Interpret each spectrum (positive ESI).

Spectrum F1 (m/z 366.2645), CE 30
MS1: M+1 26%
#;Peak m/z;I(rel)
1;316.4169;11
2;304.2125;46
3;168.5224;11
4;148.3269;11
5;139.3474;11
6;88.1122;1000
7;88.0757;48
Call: Ion formula probably C21H36NO4+. Retention time: 9.4 min.
Peak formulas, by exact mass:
  m/z 88.1122 C5H14N+
  m/z 88.0757 C4H10NO+

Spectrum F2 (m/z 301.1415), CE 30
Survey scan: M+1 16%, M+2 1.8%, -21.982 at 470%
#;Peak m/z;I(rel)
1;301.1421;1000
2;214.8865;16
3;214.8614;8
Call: Ion formula probably C16H22NaO4+. This scan alone may not settle the call. Retention time: 9.4 min.

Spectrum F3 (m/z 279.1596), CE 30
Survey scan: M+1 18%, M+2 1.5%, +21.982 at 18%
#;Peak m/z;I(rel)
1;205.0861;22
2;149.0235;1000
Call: [M+H]+ of C16H22O4; a weak lead is Dibutyl phthalate, CCCCOC(=O)c1ccccc1C(=O)OCCCC or something close to it. Likely class: Benzene and substituted derivatives. Retention time: 9.4 min.
Possible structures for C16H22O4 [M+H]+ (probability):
  Dibutyl phthalate, CCCCOC(=O)c1ccccc1C(=O)OCCCC: 0.48
  Diisobutyl phthalate, CC(C)COC(=O)c1ccccc1C(=O)OCC(C)C: 0.07
  Octyl hydrogen phthalate, CCCCCCCCOC(=O)c1ccccc1C(=O)O: 0.05
  something else: 0.40
Peak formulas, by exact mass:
  m/z 149.0235 C8H5O3+

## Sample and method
Organism or sample type: Arabidopsis thaliana
Mass spectrometer: Thermo Q Exactive HF hybrid Orbitrap
Material: plant tissue
Method: lipidomics, CSH C18, positive mode
Title: Arabidopsis Nit1 knockout metabolomics
